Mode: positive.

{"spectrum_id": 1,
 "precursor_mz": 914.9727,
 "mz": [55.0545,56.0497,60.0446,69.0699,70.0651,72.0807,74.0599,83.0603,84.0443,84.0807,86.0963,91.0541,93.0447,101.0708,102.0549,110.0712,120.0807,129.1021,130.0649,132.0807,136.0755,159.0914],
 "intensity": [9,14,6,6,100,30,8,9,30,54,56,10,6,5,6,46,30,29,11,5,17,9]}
Fragments with one fitting formula: 159.0914 C10H11N2+, 136.0755 C8H10NO+, 130.0649 C9H8N+, 129.1021 C6H13N2O+, 120.0807 C8H10N+, 110.0712 C5H8N3+, 102.0549 C4H8NO2+, 101.0708 C4H9N2O+, 93.0447 C5H5N2+, 91.0541 C7H7+, 86.0963 C5H12N+, 84.0807 C5H10N+, 84.0443 C4H6NO+, 83.0603 C4H7N2+, 74.0599 C3H8NO+, 72.0807 C4H10N+, 70.0651 C4H8N+, 69.0699 C5H9+, 60.0446 C2H6NO+, 56.0497 C3H6N+, 55.0545 C4H7+. Commonly read as 136.0755 (tyrosine immonium), 120.0807 (phenylalanine immonium), 110.0712 (histidine immonium), though other structures fit. Elutes at 298 s.

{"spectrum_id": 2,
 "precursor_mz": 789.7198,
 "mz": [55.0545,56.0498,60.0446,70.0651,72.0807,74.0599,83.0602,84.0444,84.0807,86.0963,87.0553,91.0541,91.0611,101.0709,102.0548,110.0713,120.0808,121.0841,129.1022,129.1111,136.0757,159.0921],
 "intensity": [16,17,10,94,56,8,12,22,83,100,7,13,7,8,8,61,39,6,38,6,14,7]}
Fragments with one fitting formula: 159.0921 C10H11N2+, 136.0757 C8H10NO+, 129.1022 C6H13N2O+, 120.0808 C8H10N+, 110.0713 C5H8N3+, 102.0548 C4H8NO2+, 101.0709 C4H9N2O+, 91.0541 C7H7+, 87.0553 C3H7N2O+, 86.0963 C5H12N+, 84.0807 C5H10N+, 84.0444 C4H6NO+, 83.0602 C4H7N2+, 74.0599 C3H8NO+, 72.0807 C4H10N+, 70.0651 C4H8N+, 60.0446 C2H6NO+, 56.0498 C3H6N+, 55.0545 C4H7+. Commonly read as 120.0808 (phenylalanine immonium), 110.0713 (histidine immonium), 86.0963 (leucine or isoleucine immonium), though other structures fit. Elutes at 296 s.

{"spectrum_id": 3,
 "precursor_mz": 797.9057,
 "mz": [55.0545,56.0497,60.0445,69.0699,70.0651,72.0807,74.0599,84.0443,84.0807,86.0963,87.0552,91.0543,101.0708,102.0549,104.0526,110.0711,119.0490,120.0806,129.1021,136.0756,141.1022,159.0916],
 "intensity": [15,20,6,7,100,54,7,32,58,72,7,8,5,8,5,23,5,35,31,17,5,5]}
Fragments with one fitting formula: 141.1022 C7H13N2O+, 136.0756 C8H10NO+, 129.1021 C6H13N2O+, 120.0806 C8H10N+, 110.0711 C5H8N3+, 102.0549 C4H8NO2+, 101.0708 C4H9N2O+, 91.0543 C7H7+, 87.0552 C3H7N2O+, 86.0963 C5H12N+, 84.0807 C5H10N+, 84.0443 C4H6NO+, 74.0599 C3H8NO+, 72.0807 C4H10N+, 70.0651 C4H8N+, 69.0699 C5H9+, 60.0445 C2H6NO+, 56.0497 C3H6N+, 55.0545 C4H7+. Commonly read as 136.0756 (tyrosine immonium), 120.0806 (phenylalanine immonium), 110.0711 (histidine immonium), though other structures fit. Elutes at 298 s.

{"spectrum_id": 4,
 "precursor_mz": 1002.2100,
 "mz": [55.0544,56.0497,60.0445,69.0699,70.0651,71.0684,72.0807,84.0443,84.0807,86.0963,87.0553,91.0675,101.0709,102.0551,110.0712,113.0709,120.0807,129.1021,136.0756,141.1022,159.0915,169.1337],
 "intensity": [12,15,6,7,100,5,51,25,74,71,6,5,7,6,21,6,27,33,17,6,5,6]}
Fragments with one fitting formula: 169.1337 C9H17N2O+, 159.0915 C10H11N2+, 141.1022 C7H13N2O+, 136.0756 C8H10NO+, 129.1021 C6H13N2O+, 120.0807 C8H10N+, 113.0709 C5H9N2O+, 110.0712 C5H8N3+, 102.0551 C4H8NO2+, 101.0709 C4H9N2O+, 87.0553 C3H7N2O+, 86.0963 C5H12N+, 84.0807 C5H10N+, 84.0443 C4H6NO+, 72.0807 C4H10N+, 70.0651 C4H8N+, 69.0699 C5H9+, 60.0445 C2H6NO+, 56.0497 C3H6N+, 55.0544 C4H7+. Commonly read as 136.0756 (tyrosine immonium), 120.0807 (phenylalanine immonium), 110.0712 (histidine immonium), though other structures fit. Elutes at 296 s.

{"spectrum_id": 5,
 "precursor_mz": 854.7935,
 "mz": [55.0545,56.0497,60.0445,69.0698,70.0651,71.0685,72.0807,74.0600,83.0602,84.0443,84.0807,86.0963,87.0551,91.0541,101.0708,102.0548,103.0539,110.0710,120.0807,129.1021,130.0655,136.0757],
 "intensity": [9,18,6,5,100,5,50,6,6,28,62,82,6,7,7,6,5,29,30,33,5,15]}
Fragments with one fitting formula: 136.0757 C8H10NO+, 130.0655 C9H8N+, 129.1021 C6H13N2O+, 120.0807 C8H10N+, 110.0710 C5H8N3+, 103.0539 C8H7+, 102.0548 C4H8NO2+, 101.0708 C4H9N2O+, 91.0541 C7H7+, 87.0551 C3H7N2O+, 86.0963 C5H12N+, 84.0807 C5H10N+, 84.0443 C4H6NO+, 83.0602 C4H7N2+, 74.0600 C3H8NO+, 72.0807 C4H10N+, 70.0651 C4H8N+, 69.0698 C5H9+, 60.0445 C2H6NO+, 56.0497 C3H6N+, 55.0545 C4H7+. Commonly read as 136.0757 (tyrosine immonium), 120.0807 (phenylalanine immonium), 110.0710 (histidine immonium), though other structures fit. Elutes at 295 s.

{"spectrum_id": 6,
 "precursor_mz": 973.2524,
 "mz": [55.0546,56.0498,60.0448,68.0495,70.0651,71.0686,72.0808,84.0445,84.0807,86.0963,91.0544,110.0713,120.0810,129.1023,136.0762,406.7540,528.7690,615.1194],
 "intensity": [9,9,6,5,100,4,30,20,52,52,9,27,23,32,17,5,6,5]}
Fragments with one fitting formula: 136.0762 C8H10NO+, 129.1023 C6H13N2O+, 120.0810 C8H10N+, 110.0713 C5H8N3+, 91.0544 C7H7+, 86.0963 C5H12N+, 84.0807 C5H10N+, 84.0445 C4H6NO+, 72.0808 C4H10N+, 70.0651 C4H8N+, 60.0448 C2H6NO+, 56.0498 C3H6N+, 55.0546 C4H7+. Commonly read as 136.0762 (tyrosine immonium), 120.0810 (phenylalanine immonium), 110.0713 (histidine immonium), though other structures fit. Elutes at 294 s.

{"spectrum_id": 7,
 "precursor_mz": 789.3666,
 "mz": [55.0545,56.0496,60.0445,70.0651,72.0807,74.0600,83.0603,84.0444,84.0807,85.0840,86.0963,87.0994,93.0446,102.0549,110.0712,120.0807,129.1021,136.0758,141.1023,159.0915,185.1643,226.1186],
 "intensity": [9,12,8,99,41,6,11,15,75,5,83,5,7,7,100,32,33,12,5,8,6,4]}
Fragments with one fitting formula: 159.0915 C10H11N2+, 136.0758 C8H10NO+, 129.1021 C6H13N2O+, 120.0807 C8H10N+, 110.0712 C5H8N3+, 102.0549 C4H8NO2+, 93.0446 C5H5N2+, 86.0963 C5H12N+, 84.0807 C5H10N+, 84.0444 C4H6NO+, 83.0603 C4H7N2+, 74.0600 C3H8NO+, 72.0807 C4H10N+, 70.0651 C4H8N+, 60.0445 C2H6NO+, 56.0496 C3H6N+, 55.0545 C4H7+. Commonly read as 120.0807 (phenylalanine immonium), 110.0712 (histidine immonium), 86.0963 (leucine or isoleucine immonium), though other structures fit. Elutes at 291 s.

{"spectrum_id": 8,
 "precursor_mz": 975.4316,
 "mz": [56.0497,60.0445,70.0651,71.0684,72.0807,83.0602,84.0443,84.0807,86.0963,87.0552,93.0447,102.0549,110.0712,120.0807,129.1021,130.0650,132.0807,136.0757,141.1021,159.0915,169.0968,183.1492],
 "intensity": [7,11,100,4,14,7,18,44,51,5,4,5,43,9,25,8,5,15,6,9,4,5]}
Fragments with one fitting formula: 159.0915 C10H11N2+, 141.1021 C7H13N2O+, 136.0757 C8H10NO+, 130.0650 C9H8N+, 129.1021 C6H13N2O+, 120.0807 C8H10N+, 110.0712 C5H8N3+, 102.0549 C4H8NO2+, 86.0963 C5H12N+, 84.0807 C5H10N+, 84.0443 C4H6NO+, 83.0602 C4H7N2+, 72.0807 C4H10N+, 70.0651 C4H8N+, 60.0445 C2H6NO+, 56.0497 C3H6N+. Commonly read as 110.0712 (histidine immonium), 86.0963 (leucine or isoleucine immonium), 84.0807 (lysine or pipecolate immonium), though other structures fit. Elutes at 290 s.

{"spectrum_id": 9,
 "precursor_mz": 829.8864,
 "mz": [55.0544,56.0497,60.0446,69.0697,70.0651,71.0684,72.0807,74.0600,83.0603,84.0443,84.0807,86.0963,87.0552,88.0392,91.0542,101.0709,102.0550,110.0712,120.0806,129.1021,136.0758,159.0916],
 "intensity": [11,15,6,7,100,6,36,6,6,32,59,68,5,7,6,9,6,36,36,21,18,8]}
Fragments with one fitting formula: 159.0916 C10H11N2+, 136.0758 C8H10NO+, 129.1021 C6H13N2O+, 120.0806 C8H10N+, 110.0712 C5H8N3+, 102.0550 C4H8NO2+, 101.0709 C4H9N2O+, 91.0542 C7H7+, 88.0392 C3H6NO2+, 87.0552 C3H7N2O+, 86.0963 C5H12N+, 84.0807 C5H10N+, 84.0443 C4H6NO+, 83.0603 C4H7N2+, 74.0600 C3H8NO+, 72.0807 C4H10N+, 70.0651 C4H8N+, 69.0697 C5H9+, 60.0446 C2H6NO+, 56.0497 C3H6N+, 55.0544 C4H7+. Commonly read as 136.0758 (tyrosine immonium), 120.0806 (phenylalanine immonium), 110.0712 (histidine immonium), though other structures fit. Elutes at 297 s.

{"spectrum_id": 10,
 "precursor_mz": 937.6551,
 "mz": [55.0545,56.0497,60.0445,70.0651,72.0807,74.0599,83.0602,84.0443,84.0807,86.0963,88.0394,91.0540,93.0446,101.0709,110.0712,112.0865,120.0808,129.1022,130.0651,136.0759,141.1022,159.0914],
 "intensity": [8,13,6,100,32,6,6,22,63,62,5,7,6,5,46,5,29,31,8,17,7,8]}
Fragments with one fitting formula: 159.0914 C10H11N2+, 141.1022 C7H13N2O+, 136.0759 C8H10NO+, 130.0651 C9H8N+, 129.1022 C6H13N2O+, 120.0808 C8H10N+, 112.0865 C5H10N3+, 110.0712 C5H8N3+, 101.0709 C4H9N2O+, 93.0446 C5H5N2+, 91.0540 C7H7+, 88.0394 C3H6NO2+, 86.0963 C5H12N+, 84.0807 C5H10N+, 84.0443 C4H6NO+, 83.0602 C4H7N2+, 74.0599 C3H8NO+, 72.0807 C4H10N+, 70.0651 C4H8N+, 60.0445 C2H6NO+, 56.0497 C3H6N+, 55.0545 C4H7+. Commonly read as 136.0759 (tyrosine immonium), 120.0808 (phenylalanine immonium), 110.0712 (histidine immonium), though other structures fit. Elutes at 299 s.

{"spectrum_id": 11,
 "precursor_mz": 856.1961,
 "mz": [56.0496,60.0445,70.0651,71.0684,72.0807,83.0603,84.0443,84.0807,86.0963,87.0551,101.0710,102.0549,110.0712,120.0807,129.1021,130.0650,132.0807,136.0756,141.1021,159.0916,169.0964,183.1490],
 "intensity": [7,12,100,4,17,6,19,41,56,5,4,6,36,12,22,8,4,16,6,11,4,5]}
Fragments with one fitting formula: 159.0916 C10H11N2+, 141.1021 C7H13N2O+, 136.0756 C8H10NO+, 130.0650 C9H8N+, 129.1021 C6H13N2O+, 120.0807 C8H10N+, 110.0712 C5H8N3+, 102.0549 C4H8NO2+, 86.0963 C5H12N+, 84.0807 C5H10N+, 84.0443 C4H6NO+, 83.0603 C4H7N2+, 72.0807 C4H10N+, 70.0651 C4H8N+, 60.0445 C2H6NO+, 56.0496 C3H6N+. Commonly read as 136.0756 (tyrosine immonium), 110.0712 (histidine immonium), 86.0963 (leucine or isoleucine immonium), though other structures fit. Elutes at 291 s.

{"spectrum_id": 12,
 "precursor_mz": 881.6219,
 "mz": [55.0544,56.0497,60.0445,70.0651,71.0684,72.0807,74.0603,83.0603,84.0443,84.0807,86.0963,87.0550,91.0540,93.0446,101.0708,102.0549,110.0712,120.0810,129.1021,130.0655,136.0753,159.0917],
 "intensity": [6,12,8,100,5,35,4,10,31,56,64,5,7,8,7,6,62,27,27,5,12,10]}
Fragments with one fitting formula: 159.0917 C10H11N2+, 136.0753 C8H10NO+, 130.0655 C9H8N+, 129.1021 C6H13N2O+, 120.0810 C8H10N+, 110.0712 C5H8N3+, 102.0549 C4H8NO2+, 101.0708 C4H9N2O+, 93.0446 C5H5N2+, 91.0540 C7H7+, 86.0963 C5H12N+, 84.0807 C5H10N+, 84.0443 C4H6NO+, 83.0603 C4H7N2+, 72.0807 C4H10N+, 70.0651 C4H8N+, 60.0445 C2H6NO+, 56.0497 C3H6N+, 55.0544 C4H7+. Commonly read as 120.0810 (phenylalanine immonium), 110.0712 (histidine immonium), 86.0963 (leucine or isoleucine immonium), though other structures fit. Elutes at 293 s.

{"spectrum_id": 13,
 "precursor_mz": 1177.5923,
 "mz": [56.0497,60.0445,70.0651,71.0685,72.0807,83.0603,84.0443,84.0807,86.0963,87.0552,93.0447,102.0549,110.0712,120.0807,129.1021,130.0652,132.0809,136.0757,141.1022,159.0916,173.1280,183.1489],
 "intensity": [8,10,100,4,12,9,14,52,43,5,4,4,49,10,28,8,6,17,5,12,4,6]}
[2M+H]+ of C33H40N4O6; best candidate, uncertain: C=CC1=C(C)C(CC2=NC(=Cc3[nH]c(CC4NC(=O)C(C)=C4CC)c(C)c3CCC(=O)O)C(CCC(=O)O)=C2C)NC1=O. Class: Tetrapyrroles and derivatives. This ion alone may not settle the call. Estimated probability 0.57. Elutes at 291 s.
Peak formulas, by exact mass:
  183.1489 = C10H19N2O+
  159.0916 = C10H11N2+
  141.1022 = C7H13N2O+
  136.0757 = C8H10NO+
  132.0809 = C9H10N+
  130.0652 = C9H8N+
  129.1021 = C6H13N2O+
  120.0807 = C8H10N+
  110.0712 = C5H8N3+
  93.0447 = C5H5N2+
  87.0552 = C3H7N2O+
  86.0963 = C5H12N+
  84.0807 = C5H10N+
  84.0443 = C4H6NO+
  83.0603 = C4H7N2+
  72.0807 = C4H10N+
  70.0651 = C4H8N+
  60.0445 = C2H6NO+
  56.0497 = C3H6N+

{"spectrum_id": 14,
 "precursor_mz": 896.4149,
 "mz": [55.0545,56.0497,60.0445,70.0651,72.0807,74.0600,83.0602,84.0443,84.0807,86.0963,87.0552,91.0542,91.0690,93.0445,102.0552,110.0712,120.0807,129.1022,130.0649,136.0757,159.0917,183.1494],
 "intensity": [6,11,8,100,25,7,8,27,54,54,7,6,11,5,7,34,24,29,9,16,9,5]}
Fragments with one fitting formula: 159.0917 C10H11N2+, 136.0757 C8H10NO+, 130.0649 C9H8N+, 129.1022 C6H13N2O+, 120.0807 C8H10N+, 110.0712 C5H8N3+, 102.0552 C4H8NO2+, 91.0542 C7H7+, 87.0552 C3H7N2O+, 86.0963 C5H12N+, 84.0807 C5H10N+, 84.0443 C4H6NO+, 83.0602 C4H7N2+, 74.0600 C3H8NO+, 72.0807 C4H10N+, 70.0651 C4H8N+, 60.0445 C2H6NO+, 56.0497 C3H6N+, 55.0545 C4H7+. Commonly read as 136.0757 (tyrosine immonium), 120.0807 (phenylalanine immonium), 110.0712 (histidine immonium), though other structures fit. Elutes at 292 s.

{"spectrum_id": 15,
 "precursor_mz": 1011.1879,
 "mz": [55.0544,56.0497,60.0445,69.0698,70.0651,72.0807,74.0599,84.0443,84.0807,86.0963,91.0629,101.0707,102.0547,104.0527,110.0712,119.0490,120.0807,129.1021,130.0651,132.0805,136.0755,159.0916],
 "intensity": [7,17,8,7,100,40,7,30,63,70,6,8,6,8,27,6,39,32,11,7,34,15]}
Fragments with one fitting formula: 159.0916 C10H11N2+, 136.0755 C8H10NO+, 132.0805 C9H10N+, 130.0651 C9H8N+, 129.1021 C6H13N2O+, 120.0807 C8H10N+, 110.0712 C5H8N3+, 102.0547 C4H8NO2+, 101.0707 C4H9N2O+, 86.0963 C5H12N+, 84.0807 C5H10N+, 84.0443 C4H6NO+, 74.0599 C3H8NO+, 72.0807 C4H10N+, 70.0651 C4H8N+, 69.0698 C5H9+, 60.0445 C2H6NO+, 56.0497 C3H6N+, 55.0544 C4H7+. Commonly read as 136.0755 (tyrosine immonium), 120.0807 (phenylalanine immonium), 110.0712 (histidine immonium), though other structures fit. Elutes at 300 s.

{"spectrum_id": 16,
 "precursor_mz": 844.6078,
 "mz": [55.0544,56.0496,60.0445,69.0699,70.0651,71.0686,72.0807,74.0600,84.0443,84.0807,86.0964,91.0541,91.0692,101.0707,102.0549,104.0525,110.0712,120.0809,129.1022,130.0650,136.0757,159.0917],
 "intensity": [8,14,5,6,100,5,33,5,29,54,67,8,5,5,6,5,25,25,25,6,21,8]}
Fragments with one fitting formula: 159.0917 C10H11N2+, 136.0757 C8H10NO+, 130.0650 C9H8N+, 129.1022 C6H13N2O+, 120.0809 C8H10N+, 110.0712 C5H8N3+, 102.0549 C4H8NO2+, 101.0707 C4H9N2O+, 91.0541 C7H7+, 86.0964 C5H12N+, 84.0807 C5H10N+, 84.0443 C4H6NO+, 72.0807 C4H10N+, 70.0651 C4H8N+, 69.0699 C5H9+, 56.0496 C3H6N+, 55.0544 C4H7+. Commonly read as 136.0757 (tyrosine immonium), 120.0809 (phenylalanine immonium), 110.0712 (histidine immonium), though other structures fit. Elutes at 301 s.

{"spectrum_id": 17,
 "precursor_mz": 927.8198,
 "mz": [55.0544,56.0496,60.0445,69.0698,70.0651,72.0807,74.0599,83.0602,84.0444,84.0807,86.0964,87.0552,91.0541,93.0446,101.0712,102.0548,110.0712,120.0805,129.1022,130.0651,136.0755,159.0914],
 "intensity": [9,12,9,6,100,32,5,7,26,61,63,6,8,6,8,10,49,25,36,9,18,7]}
Fragments with one fitting formula: 159.0914 C10H11N2+, 136.0755 C8H10NO+, 130.0651 C9H8N+, 129.1022 C6H13N2O+, 120.0805 C8H10N+, 110.0712 C5H8N3+, 102.0548 C4H8NO2+, 101.0712 C4H9N2O+, 93.0446 C5H5N2+, 91.0541 C7H7+, 87.0552 C3H7N2O+, 86.0964 C5H12N+, 84.0807 C5H10N+, 84.0444 C4H6NO+, 83.0602 C4H7N2+, 74.0599 C3H8NO+, 72.0807 C4H10N+, 70.0651 C4H8N+, 69.0698 C5H9+, 60.0445 C2H6NO+, 56.0496 C3H6N+, 55.0544 C4H7+. Commonly read as 136.0755 (tyrosine immonium), 120.0805 (phenylalanine immonium), 110.0712 (histidine immonium), though other structures fit. Elutes at 294 s.

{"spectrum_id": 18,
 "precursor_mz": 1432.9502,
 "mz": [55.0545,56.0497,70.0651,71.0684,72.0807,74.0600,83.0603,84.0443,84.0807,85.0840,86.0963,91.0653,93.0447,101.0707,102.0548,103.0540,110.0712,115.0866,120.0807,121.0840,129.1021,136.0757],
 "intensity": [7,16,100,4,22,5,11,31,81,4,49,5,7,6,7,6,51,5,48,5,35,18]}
Fragments with one fitting formula: 136.0757 C8H10NO+, 129.1021 C6H13N2O+, 120.0807 C8H10N+, 110.0712 C5H8N3+, 103.0540 C8H7+, 102.0548 C4H8NO2+, 101.0707 C4H9N2O+, 93.0447 C5H5N2+, 86.0963 C5H12N+, 84.0807 C5H10N+, 84.0443 C4H6NO+, 83.0603 C4H7N2+, 74.0600 C3H8NO+, 72.0807 C4H10N+, 70.0651 C4H8N+, 56.0497 C3H6N+, 55.0545 C4H7+. Commonly read as 136.0757 (tyrosine immonium), 120.0807 (phenylalanine immonium), 110.0712 (histidine immonium), though other structures fit. Elutes at 294 s.

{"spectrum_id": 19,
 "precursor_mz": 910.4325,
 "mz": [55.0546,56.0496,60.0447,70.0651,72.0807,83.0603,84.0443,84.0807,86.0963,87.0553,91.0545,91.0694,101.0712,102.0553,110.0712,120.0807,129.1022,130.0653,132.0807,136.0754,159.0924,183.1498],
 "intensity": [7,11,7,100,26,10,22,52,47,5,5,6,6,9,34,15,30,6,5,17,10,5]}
Fragments with one fitting formula: 136.0754 C8H10NO+, 132.0807 C9H10N+, 130.0653 C9H8N+, 129.1022 C6H13N2O+, 120.0807 C8H10N+, 110.0712 C5H8N3+, 102.0553 C4H8NO2+, 101.0712 C4H9N2O+, 86.0963 C5H12N+, 84.0807 C5H10N+, 84.0443 C4H6NO+, 83.0603 C4H7N2+, 72.0807 C4H10N+, 70.0651 C4H8N+, 60.0447 C2H6NO+, 56.0496 C3H6N+, 55.0546 C4H7+. Commonly read as 136.0754 (tyrosine immonium), 110.0712 (histidine immonium), 86.0963 (leucine or isoleucine immonium), though other structures fit. Elutes at 291 s.

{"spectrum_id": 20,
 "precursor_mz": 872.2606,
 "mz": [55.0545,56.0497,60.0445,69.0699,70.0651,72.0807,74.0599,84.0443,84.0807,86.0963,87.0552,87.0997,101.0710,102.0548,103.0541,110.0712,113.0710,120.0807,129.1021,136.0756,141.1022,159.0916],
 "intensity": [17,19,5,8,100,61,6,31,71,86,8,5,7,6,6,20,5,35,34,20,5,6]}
Fragments with one fitting formula: 159.0916 C10H11N2+, 141.1022 C7H13N2O+, 136.0756 C8H10NO+, 129.1021 C6H13N2O+, 120.0807 C8H10N+, 113.0710 C5H9N2O+, 110.0712 C5H8N3+, 103.0541 C8H7+, 102.0548 C4H8NO2+, 101.0710 C4H9N2O+, 87.0552 C3H7N2O+, 86.0963 C5H12N+, 84.0807 C5H10N+, 84.0443 C4H6NO+, 74.0599 C3H8NO+, 72.0807 C4H10N+, 70.0651 C4H8N+, 69.0699 C5H9+, 56.0497 C3H6N+, 55.0545 C4H7+. Commonly read as 136.0756 (tyrosine immonium), 120.0807 (phenylalanine immonium), 110.0712 (histidine immonium), though other structures fit. Elutes at 295 s.

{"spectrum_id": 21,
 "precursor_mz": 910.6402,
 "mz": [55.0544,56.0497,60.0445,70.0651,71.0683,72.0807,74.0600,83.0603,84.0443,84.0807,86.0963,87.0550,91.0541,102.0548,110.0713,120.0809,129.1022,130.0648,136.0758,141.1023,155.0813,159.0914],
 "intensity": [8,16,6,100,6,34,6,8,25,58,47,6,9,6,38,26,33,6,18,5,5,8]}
Fragments with one fitting formula: 159.0914 C10H11N2+, 155.0813 C7H11N2O2+, 136.0758 C8H10NO+, 130.0648 C9H8N+, 129.1022 C6H13N2O+, 120.0809 C8H10N+, 110.0713 C5H8N3+, 102.0548 C4H8NO2+, 91.0541 C7H7+, 87.0550 C3H7N2O+, 86.0963 C5H12N+, 84.0807 C5H10N+, 84.0443 C4H6NO+, 83.0603 C4H7N2+, 74.0600 C3H8NO+, 72.0807 C4H10N+, 70.0651 C4H8N+, 60.0445 C2H6NO+, 56.0497 C3H6N+, 55.0544 C4H7+. Commonly read as 136.0758 (tyrosine immonium), 120.0809 (phenylalanine immonium), 110.0713 (histidine immonium), though other structures fit. Elutes at 294 s.

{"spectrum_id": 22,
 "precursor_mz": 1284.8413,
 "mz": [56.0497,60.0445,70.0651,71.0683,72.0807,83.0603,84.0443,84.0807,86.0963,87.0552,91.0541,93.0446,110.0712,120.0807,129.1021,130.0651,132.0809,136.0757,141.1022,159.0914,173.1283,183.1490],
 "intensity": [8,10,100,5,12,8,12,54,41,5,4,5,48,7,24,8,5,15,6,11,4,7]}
Fragments with one fitting formula: 159.0914 C10H11N2+, 141.1022 C7H13N2O+, 136.0757 C8H10NO+, 130.0651 C9H8N+, 129.1021 C6H13N2O+, 120.0807 C8H10N+, 110.0712 C5H8N3+, 93.0446 C5H5N2+, 87.0552 C3H7N2O+, 86.0963 C5H12N+, 84.0807 C5H10N+, 84.0443 C4H6NO+, 83.0603 C4H7N2+, 72.0807 C4H10N+, 70.0651 C4H8N+, 60.0445 C2H6NO+, 56.0497 C3H6N+. Commonly read as 136.0757 (tyrosine immonium), 110.0712 (histidine immonium), 86.0963 (leucine or isoleucine immonium), though other structures fit. Elutes at 289 s.

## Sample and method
Species: Mus musculus
Acquired on: Q Exactive
Extract: 70% methanol
Material: feces
Genotype: Baat knockout
Dataset: BAAT knockout mouse metabolome
MassIVE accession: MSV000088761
